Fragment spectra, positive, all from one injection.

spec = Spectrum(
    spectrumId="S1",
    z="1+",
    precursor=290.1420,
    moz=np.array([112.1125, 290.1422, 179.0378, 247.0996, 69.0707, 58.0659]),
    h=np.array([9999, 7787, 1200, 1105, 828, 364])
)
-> Ion formula C16H21ClN3+; adduct and structure open. Class: Quinolines and derivatives. Confidence 0.92. RT = 90 s.
Fragment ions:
69.0707 = C5H9+
112.1125 = C7H14N+ loss of C9H7ClN2
179.0378 = C9H8ClN2+ loss of C7H13N
247.0996 = C14H16ClN2+ loss of C2H5N
290.1422 = C16H21ClN3+ precursor
Chance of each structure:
Cletoquine, CC(CCCNCCO)Nc1ccnc2cc(Cl)ccc12 as [M+H-H2O]+, p=30%
C=CNCCCC(C)Nc1ccnc2cc(Cl)ccc12 as [M+H]+ (in silico), p=5%
none of these, p=65%

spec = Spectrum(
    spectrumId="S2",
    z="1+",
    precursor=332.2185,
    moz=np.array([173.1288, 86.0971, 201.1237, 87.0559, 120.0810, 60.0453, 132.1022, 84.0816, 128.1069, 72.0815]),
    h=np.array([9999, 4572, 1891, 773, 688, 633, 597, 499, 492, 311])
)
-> Tentatively Ser-Ile-Leu, CCC(C)C(NC(=O)C(N)CO)C(=O)NC(CC(C)C)C(=O)O or a related isomer (C15H29N3O5, [M+H]+). Class: Carboxylic acids and derivatives. Confidence 0.51. RT = 150 s.
Fragment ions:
60.0453 = C2H6NO+
84.0816 = C5H10N+
86.0971 = C5H12N+
87.0559 = C3H7N2O+
120.0810 = C8H10N+
128.1069 = C7H14NO+
132.1022 = C6H14NO2+
173.1288 = C8H17N2O2+ loss of C7H13NO3
201.1237 = C9H17N2O3+ loss of C6H13NO2
Chance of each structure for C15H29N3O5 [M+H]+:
Ser-Ile-Ile, CCC(C)C(NC(=O)C(NC(=O)C(N)CO)C(C)CC)C(=O)O, p=16%
Ser-Ile-Leu, CCC(C)C(NC(=O)C(N)CO)C(=O)NC(CC(C)C)C(=O)O, p=10%
Ser-Leu-Leu, CC(C)CC(NC(=O)C(CC(C)C)NC(=O)C(N)CO)C(=O)O, p=4%
Ser-Leu-Ile, CCC(C)C(NC(=O)C(CC(C)C)NC(=O)C(N)CO)C(=O)O, p=4%
none of these, p=66%

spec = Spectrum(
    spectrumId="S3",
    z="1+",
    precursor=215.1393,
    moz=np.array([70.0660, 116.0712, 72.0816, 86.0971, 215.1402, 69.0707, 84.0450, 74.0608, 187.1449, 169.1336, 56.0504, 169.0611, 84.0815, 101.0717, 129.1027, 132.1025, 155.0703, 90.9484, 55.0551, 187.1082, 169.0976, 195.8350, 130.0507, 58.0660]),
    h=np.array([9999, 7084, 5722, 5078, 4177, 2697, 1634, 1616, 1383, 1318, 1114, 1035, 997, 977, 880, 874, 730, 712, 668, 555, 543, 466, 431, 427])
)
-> Ion formula C10H19N2O3+; adduct and structure open. This scan alone may not settle the call. Confidence 0.97. RT = 40 s.
Fragment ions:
55.0551 = C4H7+ loss of C6H12N2O3
56.0504 = C3H6N+ loss of C7H13NO3
58.0660 = C3H8N+ loss of C7H11NO3
69.0707 = C5H9+ loss of C5H10N2O3
70.0660 = C4H8N+ loss of C6H11NO3
72.0816 = C4H10N+ loss of C6H9NO3
74.0608 = C3H8NO+ loss of C7H11NO2
84.0450 = C4H6NO+ loss of C6H13NO2
84.0815 = C5H10N+ loss of C5H9NO3
86.0971 = C5H12N+ loss of C5H7NO3
101.0717 = C4H9N2O+ loss of C6H10O2
116.0712 = C5H10NO2+ loss of C5H9NO
129.1027 = C6H13N2O+ loss of C4H6O2
130.0507 = C5H8NO3+ loss of C5H11N
132.1025 = C6H14NO2+ loss of C4H5NO
155.0703 = C8H11O3+ loss of C2H8N2
169.0976 = C8H13N2O2+ loss of C2H6O
169.1336 = C9H17N2O+ loss of CH2O2
187.1082 = C8H15N2O3+ loss of C2H4
187.1449 = C9H19N2O2+ loss of CO
215.1402 = C10H19N2O3+ precursor

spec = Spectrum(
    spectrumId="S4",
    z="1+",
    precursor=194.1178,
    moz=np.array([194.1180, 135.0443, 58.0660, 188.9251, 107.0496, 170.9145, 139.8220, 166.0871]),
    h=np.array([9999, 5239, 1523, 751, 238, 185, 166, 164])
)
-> Tentatively (4-carboxyphenyl)methyl-trimethylazanium, C[N+](C)(C)Cc1ccc(C(=O)O)cc1 (C11H16NO2, [M]+). Confidence 0.57. RT = 116 s.
Fragment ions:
58.0660 = C3H8N+ loss of C8H8O2
107.0496 = C7H7O+ loss of C4H9NO
135.0443 = C8H7O2+ loss of C3H9N
194.1180 = C11H16NO2+ precursor
Chance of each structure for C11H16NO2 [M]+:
(4-carboxyphenyl)methyl-trimethylazanium, C[N+](C)(C)Cc1ccc(C(=O)O)cc1, p=57%
(3-carboxyphenyl)methyl-trimethylazanium, C[N+](C)(C)Cc1cccc(C(=O)O)c1, p=6%
none of these, p=37%

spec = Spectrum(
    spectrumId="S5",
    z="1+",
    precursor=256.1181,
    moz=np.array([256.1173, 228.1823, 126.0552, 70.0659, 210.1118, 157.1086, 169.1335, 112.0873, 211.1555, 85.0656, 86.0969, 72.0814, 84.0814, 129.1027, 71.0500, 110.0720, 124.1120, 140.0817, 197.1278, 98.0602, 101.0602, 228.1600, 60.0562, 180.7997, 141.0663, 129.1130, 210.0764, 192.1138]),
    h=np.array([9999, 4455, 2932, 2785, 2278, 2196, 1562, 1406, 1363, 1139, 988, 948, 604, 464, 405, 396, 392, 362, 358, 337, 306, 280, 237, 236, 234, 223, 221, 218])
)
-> Best ion formula, uncertain: C12H18NO5+. RT = 38 s

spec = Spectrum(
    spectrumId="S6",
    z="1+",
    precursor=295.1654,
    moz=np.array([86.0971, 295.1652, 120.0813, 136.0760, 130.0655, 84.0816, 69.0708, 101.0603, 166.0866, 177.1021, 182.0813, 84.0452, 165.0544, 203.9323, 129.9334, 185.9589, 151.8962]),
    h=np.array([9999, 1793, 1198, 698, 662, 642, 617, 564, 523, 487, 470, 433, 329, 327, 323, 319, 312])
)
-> Tentatively H-Leu-Tyr-OH, CC(C)CC(N)C(=O)NC(Cc1ccc(O)cc1)C(=O)O or a related isomer (C15H22N2O4, [M+H]+). Class: Carboxylic acids and derivatives. Confidence 0.54. RT = 52 s.
Fragment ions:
69.0708 = C5H9+
84.0452 = C4H6NO+
84.0816 = C5H10N+
86.0971 = C5H12N+
101.0603 = C5H9O2+ loss of C10H14N2O2
120.0813 = C8H10N+ loss of C7H13NO4
130.0655 = C9H8N+ loss of C6H15NO4
136.0760 = C8H10NO+ loss of C7H13NO3
166.0866 = C9H12NO2+ loss of C6H11NO2
177.1021 = C10H13N2O+ loss of C5H10O3
182.0813 = C9H12NO3+ loss of C6H11NO
295.1652 = C15H23N2O4+ precursor
Chance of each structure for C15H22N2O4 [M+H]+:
H-Leu-Tyr-OH, CC(C)CC(N)C(=O)NC(Cc1ccc(O)cc1)C(=O)O, p=54%
Ile-Tyr, CCC(C)C(N)C(=O)NC(Cc1ccc(O)cc1)C(=O)O, p=11%
none of these, p=35%

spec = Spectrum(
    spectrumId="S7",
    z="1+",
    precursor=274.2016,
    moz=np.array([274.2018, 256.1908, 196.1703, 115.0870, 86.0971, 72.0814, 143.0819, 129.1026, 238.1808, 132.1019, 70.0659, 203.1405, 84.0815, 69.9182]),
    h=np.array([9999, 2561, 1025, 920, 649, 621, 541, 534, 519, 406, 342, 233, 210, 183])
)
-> C14H28NO4+; most likely C14H27NO4 as [M+H]+. No structure assigned. Confidence 0.82. RT = 53 s.
Fragment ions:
70.0659 = C4H8N+
72.0814 = C4H10N+
84.0815 = C5H10N+ loss of C9H18O4
86.0971 = C5H12N+ loss of C9H16O4
132.1019 = C6H14NO2+ loss of C8H14O2
196.1703 = C12H22NO+ loss of C2H6O3
238.1808 = C14H24NO2+ loss of 2 H2O
256.1908 = C14H26NO3+ loss of H2O
274.2018 = C14H28NO4+ precursor

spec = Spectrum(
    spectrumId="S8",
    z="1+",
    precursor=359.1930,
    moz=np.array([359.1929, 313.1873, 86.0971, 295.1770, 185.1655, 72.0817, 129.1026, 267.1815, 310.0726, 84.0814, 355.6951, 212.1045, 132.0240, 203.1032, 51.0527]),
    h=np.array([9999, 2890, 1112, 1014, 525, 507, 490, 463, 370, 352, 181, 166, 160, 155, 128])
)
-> Best ion formula, uncertain: C15H27N4O6+. This scan alone may not settle the call. Confidence 0.70. RT = 52 s.
Fragment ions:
72.0817 = C4H10N+
84.0814 = C5H10N+
86.0971 = C5H12N+
129.1026 = C6H13N2O+
185.1655 = C10H21N2O+ loss of C5H6N2O5
203.1032 = C8H15N2O4+ loss of C7H12N2O2
212.1045 = C9H14N3O3+ loss of C6H13NO3
295.1770 = C14H23N4O3+ loss of CH2O2 + H2O
313.1873 = C14H25N4O4+ loss of CH2O2
359.1929 = C15H27N4O6+ precursor

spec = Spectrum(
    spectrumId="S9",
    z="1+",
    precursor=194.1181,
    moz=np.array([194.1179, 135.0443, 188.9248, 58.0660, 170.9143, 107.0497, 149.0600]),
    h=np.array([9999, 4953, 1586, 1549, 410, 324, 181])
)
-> Tentatively (4-carboxyphenyl)methyl-trimethylazanium, C[N+](C)(C)Cc1ccc(C(=O)O)cc1 (C11H16NO2, [M]+). Class: Benzene and substituted derivatives. Confidence 0.68. RT = 70 s.
Fragment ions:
58.0660 = C3H8N+ loss of C8H8O2
107.0497 = C7H7O+ loss of C4H9NO
135.0443 = C8H7O2+ loss of C3H9N
194.1179 = C11H16NO2+ precursor
Chance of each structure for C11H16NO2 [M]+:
(4-carboxyphenyl)methyl-trimethylazanium, C[N+](C)(C)Cc1ccc(C(=O)O)cc1, p=68%
(3-carboxyphenyl)methyl-trimethylazanium, C[N+](C)(C)Cc1cccc(C(=O)O)c1, p=3%
none of these, p=29%

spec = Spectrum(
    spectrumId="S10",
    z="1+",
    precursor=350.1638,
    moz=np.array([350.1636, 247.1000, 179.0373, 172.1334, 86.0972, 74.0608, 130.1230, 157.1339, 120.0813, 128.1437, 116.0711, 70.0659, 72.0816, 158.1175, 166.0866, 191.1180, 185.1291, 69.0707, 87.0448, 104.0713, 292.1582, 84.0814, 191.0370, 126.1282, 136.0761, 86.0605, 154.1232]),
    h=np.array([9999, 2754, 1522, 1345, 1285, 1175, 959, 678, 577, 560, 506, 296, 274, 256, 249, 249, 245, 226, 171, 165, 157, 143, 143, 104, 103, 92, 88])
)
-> C18H25ClN3O2+; most likely C18H24ClN3O2 as [M+H]+. No structure assigned. Class: Quinolines and derivatives. This scan alone may not settle the call. Confidence 0.82. RT = 162 s.
Fragment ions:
69.0707 = C5H9+
70.0659 = C4H8N+
72.0816 = C4H10N+
74.0608 = C3H8NO+
84.0814 = C5H10N+
86.0972 = C5H12N+
87.0448 = C4H7O2+
104.0713 = C4H10NO2+
116.0711 = C5H10NO2+
120.0813 = C8H10N+
128.1437 = C8H18N+
130.1230 = C7H16NO+
157.1339 = C8H17N2O+ loss of C10H8ClNO
158.1175 = C8H16NO2+ loss of C10H9ClN2
166.0866 = C9H12NO2+ loss of C9H13ClN2
172.1334 = C9H18NO2+ loss of C9H7ClN2
179.0373 = C9H8ClN2+ loss of C9H17NO2
185.1291 = C9H17N2O2+ loss of C9H8ClN
191.0370 = C10H8ClN2+ loss of C8H17NO2
191.1180 = C11H15N2O+ loss of C7H10ClNO
247.1000 = C14H16ClN2+ loss of C4H9NO2
292.1582 = C16H23ClN3+ loss of C2H2O2
350.1636 = C18H25ClN3O2+ precursor
Chance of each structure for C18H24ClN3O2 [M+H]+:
CCN(CCCC(C)Nc1ccnc2cc(Cl)ccc12)CC(=O)O (in silico), p=15%
none of these, p=85%

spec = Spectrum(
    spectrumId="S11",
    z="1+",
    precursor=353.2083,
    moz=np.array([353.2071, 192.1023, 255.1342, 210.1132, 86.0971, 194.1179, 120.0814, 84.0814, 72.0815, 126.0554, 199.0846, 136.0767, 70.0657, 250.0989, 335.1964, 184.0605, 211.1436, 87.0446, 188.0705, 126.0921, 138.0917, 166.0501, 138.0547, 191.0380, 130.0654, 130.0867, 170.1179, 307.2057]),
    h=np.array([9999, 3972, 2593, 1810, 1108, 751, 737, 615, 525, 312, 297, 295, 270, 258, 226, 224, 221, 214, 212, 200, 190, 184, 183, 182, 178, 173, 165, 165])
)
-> Best ion formula, uncertain: C18H29N2O5+. Confidence 0.53. RT = 165 s.
Fragment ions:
70.0657 = C4H8N+
72.0815 = C4H10N+
84.0814 = C5H10N+
86.0971 = C5H12N+
87.0446 = C4H7O2+
120.0814 = C8H10N+
126.0554 = C6H8NO2+
126.0921 = C7H12NO+
130.0654 = C9H8N+
130.0867 = C6H12NO2+
136.0767 = C8H10NO+
138.0547 = C7H8NO2+
138.0917 = C8H12NO+
166.0501 = C8H8NO3+ loss of C10H21NO2
170.1179 = C9H16NO2+ loss of C9H13NO3
184.0605 = C8H10NO4+ loss of C10H19NO
188.0705 = C11H10NO2+ loss of C7H19NO3
192.1023 = C11H14NO2+ loss of C7H15NO3
194.1179 = C11H16NO2+ loss of C7H13NO3
210.1132 = C11H16NO3+ loss of C7H13NO2
255.1342 = C12H19N2O4+ loss of C6H10O
335.1964 = C18H27N2O4+ loss of H2O
353.2071 = C18H29N2O5+ precursor

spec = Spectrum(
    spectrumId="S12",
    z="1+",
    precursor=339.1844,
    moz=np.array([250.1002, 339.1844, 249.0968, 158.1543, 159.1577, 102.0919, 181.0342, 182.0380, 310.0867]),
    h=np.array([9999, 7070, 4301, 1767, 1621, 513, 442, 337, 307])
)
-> Low-mass fragments fit 158.1543 C9H20NO+, 102.0919 C5H12NO+. RT = 98 s

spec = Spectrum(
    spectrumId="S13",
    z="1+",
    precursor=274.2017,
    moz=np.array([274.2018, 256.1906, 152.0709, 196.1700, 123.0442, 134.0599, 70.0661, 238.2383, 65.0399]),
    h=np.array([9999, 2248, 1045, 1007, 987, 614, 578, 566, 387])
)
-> Best ion formula, uncertain: C14H28NO4+. Confidence 0.71. RT = 69 s.
Fragment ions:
70.0661 = C4H8N+
123.0442 = C7H7O2+ loss of C7H21NO2
134.0599 = C8H8NO+ loss of C6H20O3
196.1700 = C12H22NO+ loss of C2H6O3
256.1906 = C14H26NO3+ loss of H2O
274.2018 = C14H28NO4+ precursor
Chance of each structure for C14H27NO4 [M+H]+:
CN1CCC(CCC2(O)CC(O)C(O)CC2(C)O)C1, p=9%
6-(heptylamino)-4-(hydroxymethyl)cyclohex-4-ene-1,2,3-triol, CCCCCCCNC1C=C(CO)C(O)C(O)C1O, p=3%
none of these, p=88%

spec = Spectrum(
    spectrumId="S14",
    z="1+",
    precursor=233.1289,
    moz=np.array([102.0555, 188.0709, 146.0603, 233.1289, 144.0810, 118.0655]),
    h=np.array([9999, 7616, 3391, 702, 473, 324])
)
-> [M+H]+ of C13H16N2O2, probably 2-(dimethylamino)-3-(1H-indol-3-yl)propanoic acid, CN(C)C(Cc1c[nH]c2ccccc12)C(=O)O. Class: Indoles and derivatives. Confidence 0.78. RT = 83 s.
Fragment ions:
102.0555 = C4H8NO2+ (piece *C(C(=O)O)N(C)C)
144.0810 = C10H10N+ loss of C3H7NO2
146.0603 = C9H8NO+ loss of C4H9NO
188.0709 = C11H10NO2+ loss of C2H7N
233.1289 = C13H17N2O2+ precursor
Chance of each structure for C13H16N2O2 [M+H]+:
2-(dimethylamino)-3-(1H-indol-3-yl)propanoic acid, CN(C)C(Cc1c[nH]c2ccccc12)C(=O)O, p=78%
none of these, p=22%

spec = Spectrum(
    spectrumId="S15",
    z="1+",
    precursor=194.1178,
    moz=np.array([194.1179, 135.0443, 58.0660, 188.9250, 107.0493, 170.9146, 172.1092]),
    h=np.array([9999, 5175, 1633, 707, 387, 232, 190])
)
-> Tentatively (4-carboxyphenyl)methyl-trimethylazanium, C[N+](C)(C)Cc1ccc(C(=O)O)cc1 (C11H16NO2, [M]+). Confidence 0.57. RT = 101 s.
Fragment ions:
58.0660 = C3H8N+ loss of C8H8O2
107.0493 = C7H7O+ loss of C4H9NO
135.0443 = C8H7O2+ loss of C3H9N
194.1179 = C11H16NO2+ precursor
Chance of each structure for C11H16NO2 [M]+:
(4-carboxyphenyl)methyl-trimethylazanium, C[N+](C)(C)Cc1ccc(C(=O)O)cc1, p=57%
(3-carboxyphenyl)methyl-trimethylazanium, C[N+](C)(C)Cc1cccc(C(=O)O)c1, p=6%
none of these, p=37%

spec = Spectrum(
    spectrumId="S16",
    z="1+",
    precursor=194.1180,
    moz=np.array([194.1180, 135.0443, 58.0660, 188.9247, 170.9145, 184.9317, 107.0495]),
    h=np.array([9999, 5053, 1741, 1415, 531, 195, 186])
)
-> Tentatively (4-carboxyphenyl)methyl-trimethylazanium, C[N+](C)(C)Cc1ccc(C(=O)O)cc1 (C11H16NO2, [M]+). Class: Benzene and substituted derivatives. Confidence 0.68. RT = 53 s.
Fragment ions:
58.0660 = C3H8N+ loss of C8H8O2
135.0443 = C8H7O2+ loss of C3H9N
194.1180 = C11H16NO2+ precursor
Chance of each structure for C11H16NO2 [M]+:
(4-carboxyphenyl)methyl-trimethylazanium, C[N+](C)(C)Cc1ccc(C(=O)O)cc1, p=68%
(3-carboxyphenyl)methyl-trimethylazanium, C[N+](C)(C)Cc1cccc(C(=O)O)c1, p=3%
none of these, p=29%

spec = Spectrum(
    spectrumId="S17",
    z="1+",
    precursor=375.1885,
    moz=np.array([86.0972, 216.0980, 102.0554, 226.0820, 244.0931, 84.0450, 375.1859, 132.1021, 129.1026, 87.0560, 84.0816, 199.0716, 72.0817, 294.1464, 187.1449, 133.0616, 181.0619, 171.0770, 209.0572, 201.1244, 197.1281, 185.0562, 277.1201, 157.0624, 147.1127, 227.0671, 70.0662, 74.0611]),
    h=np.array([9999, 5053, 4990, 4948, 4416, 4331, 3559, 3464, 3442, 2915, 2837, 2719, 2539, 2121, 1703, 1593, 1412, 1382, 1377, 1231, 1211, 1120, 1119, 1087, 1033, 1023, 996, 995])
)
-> Tentatively Asn-Glu-Ile, CCC(C)C(NC(=O)C(CCC(=O)O)NC(=O)C(N)CC(N)=O)C(=O)O or a related isomer (C15H26N4O7, [M+H]+). Class: Polypeptides. Confidence 0.52. RT = 41 s.
Fragment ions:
70.0662 = C4H8N+
72.0817 = C4H10N+
74.0611 = C3H8NO+
84.0450 = C4H6NO+
84.0816 = C5H10N+
86.0972 = C5H12N+
87.0560 = C3H7N2O+
102.0554 = C4H8NO2+
129.1026 = C6H13N2O+
132.1021 = C6H14NO2+
133.0616 = C4H9N2O3+
147.1127 = C6H15N2O2+
171.0770 = C7H11N2O3+
181.0619 = C8H9N2O3+ loss of C7H18N2O4
185.0562 = C7H9N2O4+ loss of C8H18N2O3
187.1449 = C9H19N2O2+ loss of C6H8N2O5
197.1281 = C10H17N2O2+ loss of C5H10N2O5
199.0716 = C8H11N2O4+ loss of C7H16N2O3
201.1244 = C9H17N2O3+ loss of C6H10N2O4
216.0980 = C8H14N3O4+ loss of C7H13NO3
226.0820 = C9H12N3O4+ loss of C6H15NO3
227.0671 = C9H11N2O5+ loss of C6H16N2O2
244.0931 = C9H14N3O5+ loss of C6H13NO2
277.1201 = C14H17N2O4+ loss of CH10N2O3
294.1464 = C14H20N3O4+ loss of CH7NO3
375.1859 = C15H27N4O7+ precursor
Chance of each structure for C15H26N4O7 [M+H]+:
Asn-Glu-Ile, CCC(C)C(NC(=O)C(CCC(=O)O)NC(=O)C(N)CC(N)=O)C(=O)O, p=34%
Asn-Glu-Leu, CC(C)CC(NC(=O)C(CCC(=O)O)NC(=O)C(N)CC(N)=O)C(=O)O, p=3%
none of these, p=63%

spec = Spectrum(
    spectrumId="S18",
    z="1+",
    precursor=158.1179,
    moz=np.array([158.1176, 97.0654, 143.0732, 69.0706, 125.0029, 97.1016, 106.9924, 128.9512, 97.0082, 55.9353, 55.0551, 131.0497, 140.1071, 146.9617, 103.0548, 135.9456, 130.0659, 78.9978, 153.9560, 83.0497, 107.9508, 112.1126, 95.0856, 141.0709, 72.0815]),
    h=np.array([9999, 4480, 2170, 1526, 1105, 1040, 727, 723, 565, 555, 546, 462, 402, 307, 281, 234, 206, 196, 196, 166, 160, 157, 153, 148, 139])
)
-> Best ion formula, uncertain: C8H16NO2+. The call may need more than this one scan. Confidence 0.76. RT = 128 s.
Fragment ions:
55.0551 = C4H7+ loss of C4H9NO2
69.0706 = C5H9+ loss of C3H7NO2
97.0654 = C6H9O+ loss of C2H7NO
97.1016 = C7H13+ loss of CH3NO2
140.1071 = C8H14NO+ loss of H2O
158.1176 = C8H16NO2+ precursor

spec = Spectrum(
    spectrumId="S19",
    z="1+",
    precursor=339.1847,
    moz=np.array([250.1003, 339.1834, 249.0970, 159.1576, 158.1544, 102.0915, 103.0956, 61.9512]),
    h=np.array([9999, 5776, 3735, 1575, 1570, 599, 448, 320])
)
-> Low-mass fragments fit 158.1544 C9H20NO+, 102.0915 C5H12NO+. RT = 83 s

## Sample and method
Source: Homo sapiens
Instrument: Q Exactive
Sample metadata: material: feces; method: C18 reverse phase, ESI positive, Q Exactive; time: visit T3; extract: methanol-water (1:1); clinical group: rheumatoid arthritis; treatment: anti-inflammatory diet
Study: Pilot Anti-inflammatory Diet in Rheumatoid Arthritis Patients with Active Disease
Tags: rheumatoid arthritis, diet
